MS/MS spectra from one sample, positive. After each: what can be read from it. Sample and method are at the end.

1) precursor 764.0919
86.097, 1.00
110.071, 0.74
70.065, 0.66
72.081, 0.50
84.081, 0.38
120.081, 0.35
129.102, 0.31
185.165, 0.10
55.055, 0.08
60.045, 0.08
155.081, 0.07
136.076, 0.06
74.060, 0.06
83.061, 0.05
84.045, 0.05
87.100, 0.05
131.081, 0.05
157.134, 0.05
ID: By mass alone: 155.081 C7H11N2O2+, 136.076 C8H10NO+, 129.102 C6H13N2O+, 120.081 C8H10N+, 110.071 C5H8N3+, 86.097 C5H12N+, 84.081 C5H10N+, 84.045 C4H6NO+, 83.061 C4H7N2+, 74.060 C3H8NO+, 72.081 C4H10N+, 70.065 C4H8N+, 60.045 C2H6NO+, 55.055 C4H7+. Often a marker: 120.081 (phenylalanine immonium), 110.071 (histidine immonium), 86.097 (leucine or isoleucine immonium); isomers are possible. Retention 262 s.

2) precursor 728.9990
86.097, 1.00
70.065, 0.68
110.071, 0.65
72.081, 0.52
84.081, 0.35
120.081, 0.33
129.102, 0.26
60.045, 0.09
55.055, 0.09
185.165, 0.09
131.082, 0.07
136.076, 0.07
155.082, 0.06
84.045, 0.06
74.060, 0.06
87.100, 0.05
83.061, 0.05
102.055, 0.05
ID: By mass alone: 155.082 C7H11N2O2+, 136.076 C8H10NO+, 131.082 C5H11N2O2+, 129.102 C6H13N2O+, 120.081 C8H10N+, 110.071 C5H8N3+, 86.097 C5H12N+, 84.081 C5H10N+, 84.045 C4H6NO+, 74.060 C3H8NO+, 72.081 C4H10N+, 70.065 C4H8N+, 60.045 C2H6NO+, 55.055 C4H7+. Often a marker: 120.081 (phenylalanine immonium), 110.071 (histidine immonium), 86.097 (leucine or isoleucine immonium); isomers are possible. Retention 263 s.

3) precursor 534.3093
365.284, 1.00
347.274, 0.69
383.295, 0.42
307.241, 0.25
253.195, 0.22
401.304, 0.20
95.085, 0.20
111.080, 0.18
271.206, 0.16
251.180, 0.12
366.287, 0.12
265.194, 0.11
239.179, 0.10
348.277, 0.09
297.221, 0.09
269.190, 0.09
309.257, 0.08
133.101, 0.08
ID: Tentative composition C26H48NO8S+. A better scan would help confirm this. Retention 265 s.

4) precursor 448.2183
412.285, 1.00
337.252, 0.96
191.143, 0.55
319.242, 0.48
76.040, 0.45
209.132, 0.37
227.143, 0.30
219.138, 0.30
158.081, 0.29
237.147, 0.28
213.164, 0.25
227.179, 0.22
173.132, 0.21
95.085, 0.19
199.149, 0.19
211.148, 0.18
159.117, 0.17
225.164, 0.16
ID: Ion formula C20H34NO10+; adduct and structure open. A better scan would help confirm this. Retention 269 s.
Peak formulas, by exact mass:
  95.085: C7H11+
  158.081: C7H12NO3+
  159.117: C12H15+
  173.132: C13H17+
  191.143: C13H19O+
  199.149: C15H19+
  209.132: C16H17+
  211.148: C16H19+
  213.164: C16H21+
  219.138: C14H19O2+
  225.164: C17H21+
  227.143: C16H19O+
  227.179: C17H23+

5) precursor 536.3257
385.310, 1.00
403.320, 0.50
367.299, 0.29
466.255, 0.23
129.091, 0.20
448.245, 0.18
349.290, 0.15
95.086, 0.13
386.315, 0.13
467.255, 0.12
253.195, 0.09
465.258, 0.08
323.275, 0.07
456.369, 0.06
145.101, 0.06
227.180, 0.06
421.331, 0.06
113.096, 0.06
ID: Tentative composition C26H50NO8S+. Retention 271 s.

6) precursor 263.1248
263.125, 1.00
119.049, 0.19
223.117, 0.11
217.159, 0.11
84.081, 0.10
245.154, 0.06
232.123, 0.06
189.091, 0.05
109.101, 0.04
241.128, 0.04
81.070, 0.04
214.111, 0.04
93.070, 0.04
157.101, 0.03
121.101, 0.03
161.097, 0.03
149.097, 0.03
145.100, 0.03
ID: By mass alone: 121.101 C9H13+, 109.101 C8H13+, 93.070 C7H9+, 84.081 C5H10N+, 81.070 C6H9+. Often a marker: 84.081 (lysine or pipecolate immonium); isomers are possible. Retention 273 s.

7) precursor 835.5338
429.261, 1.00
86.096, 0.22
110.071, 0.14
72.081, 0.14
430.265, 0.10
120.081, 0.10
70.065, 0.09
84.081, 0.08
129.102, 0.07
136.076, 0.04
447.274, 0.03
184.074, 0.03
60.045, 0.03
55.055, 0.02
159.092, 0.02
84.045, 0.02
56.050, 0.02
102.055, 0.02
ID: By mass alone: 129.102 C6H13N2O+, 120.081 C8H10N+, 110.071 C5H8N3+, 86.096 C5H12N+, 84.081 C5H10N+, 72.081 C4H10N+, 70.065 C4H8N+. Retention 278 s.

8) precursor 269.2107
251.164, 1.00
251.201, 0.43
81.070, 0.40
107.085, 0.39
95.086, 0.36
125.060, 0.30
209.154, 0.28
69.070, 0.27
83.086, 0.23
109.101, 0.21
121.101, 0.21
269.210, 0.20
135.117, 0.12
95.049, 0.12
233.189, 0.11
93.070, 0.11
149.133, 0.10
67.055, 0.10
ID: Ion formula C16H29O3+; adduct and structure open. Retention 291 s.
Peak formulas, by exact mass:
  67.055: C5H7+
  69.070: C5H9+
  81.070: C6H9+
  83.086: C6H11+
  93.070: C7H9+
  95.049: C6H7O+
  95.086: C7H11+
  107.085: C8H11+
  109.101: C8H13+
  121.101: C9H13+
  125.060: C7H9O2+
  135.117: C10H15+
  149.133: C11H17+
  209.154: C13H21O2+ (C3H8O lost)
  233.189: C16H25O+ (2 H2O lost)
  251.201: C16H27O2+ (H2O lost)
  269.210: precursor

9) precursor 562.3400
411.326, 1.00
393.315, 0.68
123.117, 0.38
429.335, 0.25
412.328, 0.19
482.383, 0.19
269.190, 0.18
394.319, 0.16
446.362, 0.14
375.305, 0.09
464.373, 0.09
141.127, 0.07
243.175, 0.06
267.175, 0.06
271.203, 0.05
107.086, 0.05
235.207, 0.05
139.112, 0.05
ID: Tentative composition C28H52NO8S+. Retention 294 s.

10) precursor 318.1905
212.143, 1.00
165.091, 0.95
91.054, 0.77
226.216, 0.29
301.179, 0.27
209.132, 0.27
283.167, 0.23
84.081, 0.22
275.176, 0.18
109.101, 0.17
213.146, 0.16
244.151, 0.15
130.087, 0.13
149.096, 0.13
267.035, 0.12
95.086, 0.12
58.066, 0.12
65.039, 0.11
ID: Tentative composition C15H28NO6+. A better scan would help confirm this. Retention 296 s.
Peak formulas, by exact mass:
  65.039: C5H5+
  91.054: C7H7+
  95.086: C7H11+
  109.101: C8H13+
  149.096: C10H13O+
  165.091: C10H13O2+

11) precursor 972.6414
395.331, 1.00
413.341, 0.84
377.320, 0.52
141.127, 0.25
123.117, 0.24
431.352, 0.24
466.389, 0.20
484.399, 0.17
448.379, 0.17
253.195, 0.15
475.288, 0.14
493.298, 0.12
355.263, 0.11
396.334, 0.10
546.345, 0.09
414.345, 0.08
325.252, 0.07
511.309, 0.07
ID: By mass alone: 141.127 C9H17O+, 123.117 C9H15+. Retention 298 s.

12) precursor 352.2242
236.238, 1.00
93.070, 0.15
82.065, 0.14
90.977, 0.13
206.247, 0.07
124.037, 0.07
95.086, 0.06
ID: Ion formula C16H35NO5P+; adduct and structure open. Much of the strong signal is not assigned to this ion. Retention 303 s.

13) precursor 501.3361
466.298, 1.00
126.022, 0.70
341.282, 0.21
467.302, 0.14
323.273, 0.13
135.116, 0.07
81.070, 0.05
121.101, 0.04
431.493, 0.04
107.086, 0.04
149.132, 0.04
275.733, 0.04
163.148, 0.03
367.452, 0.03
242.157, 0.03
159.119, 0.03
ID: Likely Taurolithocholic acid, CC(CCC(=O)NCCS(=O)(=O)O)C1CCC2C3CCC4CC(O)CCC4(C)C3CCC12C (C26H45NO5S, [M+NH4]+). Class: Steroids and steroid derivatives. Retention 314 s.
Possible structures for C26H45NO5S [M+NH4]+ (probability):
  Taurolithocholic acid, CC(CCC(=O)NCCS(=O)(=O)O)C1CCC2C3CCC4CC(O)CCC4(C)C3CCC12C 0.73
  none of these 0.27
Peak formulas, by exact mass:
  81.070: C6H9+
  107.086: C8H11+
  121.101: C9H13+
  126.022: C2H8NO3S+
  135.116: C10H15+
  323.273: C24H35+
  466.298: C26H44NO4S+ (H2O + NH3 lost)

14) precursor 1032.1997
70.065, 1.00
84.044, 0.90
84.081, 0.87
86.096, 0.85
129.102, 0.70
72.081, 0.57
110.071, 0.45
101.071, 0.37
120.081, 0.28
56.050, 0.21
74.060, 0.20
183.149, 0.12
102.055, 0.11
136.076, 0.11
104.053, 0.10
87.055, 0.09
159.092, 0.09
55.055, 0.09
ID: By mass alone: 159.092 C10H11N2+, 136.076 C8H10NO+, 129.102 C6H13N2O+, 120.081 C8H10N+, 110.071 C5H8N3+, 102.055 C4H8NO2+, 101.071 C4H9N2O+, 87.055 C3H7N2O+, 86.096 C5H12N+, 84.081 C5H10N+, 84.044 C4H6NO+, 74.060 C3H8NO+, 72.081 C4H10N+, 70.065 C4H8N+, 56.050 C3H6N+, 55.055 C4H7+. Often a marker: 120.081 (phenylalanine immonium), 110.071 (histidine immonium), 86.096 (leucine or isoleucine immonium); isomers are possible. Retention 314 s.

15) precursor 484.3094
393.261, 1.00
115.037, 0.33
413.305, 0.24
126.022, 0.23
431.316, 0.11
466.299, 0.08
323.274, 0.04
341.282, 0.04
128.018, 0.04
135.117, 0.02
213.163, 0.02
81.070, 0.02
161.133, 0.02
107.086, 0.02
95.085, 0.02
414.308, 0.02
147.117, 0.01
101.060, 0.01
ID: Tentative composition C26H46NO5S+. Retention 315 s.

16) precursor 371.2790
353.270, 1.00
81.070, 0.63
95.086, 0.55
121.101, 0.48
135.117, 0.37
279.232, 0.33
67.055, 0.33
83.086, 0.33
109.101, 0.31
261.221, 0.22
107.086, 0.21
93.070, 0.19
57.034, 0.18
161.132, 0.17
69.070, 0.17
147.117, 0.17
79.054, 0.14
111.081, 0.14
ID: Ion formula C21H39O5+; adduct and structure open. Retention 317 s.
Peak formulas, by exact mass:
  57.034: C3H5O+
  67.055: C5H7+
  69.070: C5H9+
  79.054: C6H7+
  81.070: C6H9+
  83.086: C6H11+
  93.070: C7H9+
  95.086: C7H11+
  107.086: C8H11+
  109.101: C8H13+
  111.081: C7H11O+
  121.101: C9H13+
  135.117: C10H15+
  147.117: C11H15+
  161.132: C12H17+
  261.221: C18H29O+
  279.232: C18H31O2+ (C3H8O3 lost)
  353.270: C21H37O4+ (H2O lost)

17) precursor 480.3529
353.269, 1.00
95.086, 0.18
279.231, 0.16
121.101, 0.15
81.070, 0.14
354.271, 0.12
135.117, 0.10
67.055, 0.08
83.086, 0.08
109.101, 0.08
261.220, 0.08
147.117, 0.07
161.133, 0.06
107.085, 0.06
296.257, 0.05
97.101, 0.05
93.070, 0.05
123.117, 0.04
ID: C24H50NO8+; most likely C24H46O8 as [M+NH4]+. No structure assigned. Another ion of the same compound would help confirm this. Retention 317 s.
Peak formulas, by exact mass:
  67.055: C5H7+
  81.070: C6H9+
  83.086: C6H11+
  93.070: C7H9+
  95.086: C7H11+
  97.101: C7H13+
  107.085: C8H11+
  109.101: C8H13+
  121.101: C9H13+
  123.117: C9H15+
  135.117: C10H15+
  147.117: C11H15+
  161.133: C12H17+
  353.269: C21H37O4+

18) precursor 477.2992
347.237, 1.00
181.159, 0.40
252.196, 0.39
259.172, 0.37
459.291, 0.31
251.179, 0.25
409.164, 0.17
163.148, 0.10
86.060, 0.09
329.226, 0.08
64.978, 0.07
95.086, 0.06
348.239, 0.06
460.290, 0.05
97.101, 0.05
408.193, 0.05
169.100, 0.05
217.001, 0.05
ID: By mass alone: 163.148 C12H19+, 97.101 C7H13+, 95.086 C7H11+, 86.060 C4H8NO+. Ranked ion formulas (unconfirmed): C23H45N2O6S+, score 0.25. Retention 331 s.

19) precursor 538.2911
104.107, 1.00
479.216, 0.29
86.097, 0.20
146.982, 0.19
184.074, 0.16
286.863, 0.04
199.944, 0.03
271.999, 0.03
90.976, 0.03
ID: C26H46NNaO7P+; most likely C26H46NO7P as [M+Na]+. No structure assigned. Class: Glycerophospholipids. Retention 332 s.
Peak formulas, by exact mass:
  86.097: C5H12N+
  104.107: C5H14NO+
  146.982: C2H5NaO4P+
  479.216: C23H37NaO7P+ (C3H9N lost)

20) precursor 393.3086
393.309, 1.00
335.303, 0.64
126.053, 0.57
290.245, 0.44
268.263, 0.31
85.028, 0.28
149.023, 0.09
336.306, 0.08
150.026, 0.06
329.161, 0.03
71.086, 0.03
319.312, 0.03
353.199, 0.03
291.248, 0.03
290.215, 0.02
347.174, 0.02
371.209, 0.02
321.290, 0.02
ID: [M+Na]+ of C21H42N2O3; probably Myristamidopropyl betaine, CCCCCCCCCCCCCC(=O)NCCC[N+](C)(C)CC(=O)[O-] or a near isomer. Class: Carboxylic acids and derivatives. Retention 335 s.
Possible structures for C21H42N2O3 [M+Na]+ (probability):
  Myristamidopropyl betaine, CCCCCCCCCCCCCC(=O)NCCC[N+](C)(C)CC(=O)[O-] 0.71
  none of these 0.29
Peak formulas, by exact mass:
  71.086: C5H11+
  85.028: C4H5O2+
  126.053: C4H9NNaO2+
  268.263: C17H34NO+
  290.245: C17H33NNaO+
  335.303: C19H40N2NaO+ (C2H2O2 lost)
  393.309: precursor

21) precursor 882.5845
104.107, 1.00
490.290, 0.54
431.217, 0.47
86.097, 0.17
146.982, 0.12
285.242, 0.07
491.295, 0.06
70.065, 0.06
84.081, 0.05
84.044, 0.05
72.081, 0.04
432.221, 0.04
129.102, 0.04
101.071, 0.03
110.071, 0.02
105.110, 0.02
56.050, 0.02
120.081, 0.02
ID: By mass alone: 104.107 C5H14NO+, 86.097 C5H12N+, 84.081 C5H10N+, 70.065 C4H8N+. Often a marker: 104.107 (choline), 86.097 (leucine or isoleucine immonium); isomers are possible. Retention 340 s.

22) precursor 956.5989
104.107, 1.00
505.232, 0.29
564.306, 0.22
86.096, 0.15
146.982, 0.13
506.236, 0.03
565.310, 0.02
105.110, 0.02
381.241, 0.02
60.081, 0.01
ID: By mass alone: 104.107 C5H14NO+, 86.096 C5H12N+. Often a marker: 104.107 (choline), 86.096 (leucine or isoleucine immonium); isomers are possible. Retention 346 s.

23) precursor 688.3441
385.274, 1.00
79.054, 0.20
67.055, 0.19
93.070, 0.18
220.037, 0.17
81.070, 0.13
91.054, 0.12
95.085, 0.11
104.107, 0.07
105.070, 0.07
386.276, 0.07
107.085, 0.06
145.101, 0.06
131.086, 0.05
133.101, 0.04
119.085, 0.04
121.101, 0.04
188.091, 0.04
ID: Tentative composition C33H55NO12P+. Retention 349 s.
Possible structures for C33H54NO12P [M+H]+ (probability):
  CCC=CCC=CCC=CCC=CCC=CCC=CCCC(=O)OC(CO)COP(=O)(O)OCCNCC1(O)OCC(O)C(O)C1O 0.30
  CCC=CCC=CCC=CCC=CCC=CCC=CCCC(=O)OCC(O)COP(=O)(O)OCCNCC1(O)OCC(O)C(O)C1O 0.20
  none of these 0.50
Peak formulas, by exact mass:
  67.055: C5H7+
  79.054: C6H7+
  81.070: C6H9+
  91.054: C7H7+
  93.070: C7H9+
  95.085: C7H11+
  104.107: C5H14NO+
  105.070: C8H9+
  107.085: C8H11+
  119.085: C9H11+
  121.101: C9H13+
  131.086: C10H11+
  133.101: C10H13+
  145.101: C11H13+
  220.037: C7H11NO5P+
  385.274: C25H37O3+

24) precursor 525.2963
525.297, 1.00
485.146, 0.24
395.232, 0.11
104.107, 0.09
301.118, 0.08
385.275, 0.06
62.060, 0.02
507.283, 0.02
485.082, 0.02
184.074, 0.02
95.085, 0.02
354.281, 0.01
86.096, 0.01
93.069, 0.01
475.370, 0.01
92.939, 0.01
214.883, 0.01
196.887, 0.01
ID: By mass alone: 104.107 C5H14NO+, 95.085 C7H11+, 93.069 C7H9+, 86.096 C5H12N+, 62.060 C2H8NO+. Often a marker: 104.107 (choline); isomers are possible. Retention 353 s.

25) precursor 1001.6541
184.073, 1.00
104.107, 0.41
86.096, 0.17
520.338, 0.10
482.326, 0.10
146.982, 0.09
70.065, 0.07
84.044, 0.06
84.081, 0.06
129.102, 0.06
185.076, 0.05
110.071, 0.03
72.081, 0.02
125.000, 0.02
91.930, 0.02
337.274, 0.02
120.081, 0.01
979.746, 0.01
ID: By mass alone: 129.102 C6H13N2O+, 104.107 C5H14NO+, 86.096 C5H12N+, 84.081 C5H10N+, 84.044 C4H6NO+, 70.065 C4H8N+. Often a marker: 104.107 (choline); isomers are possible. Retention 359 s.
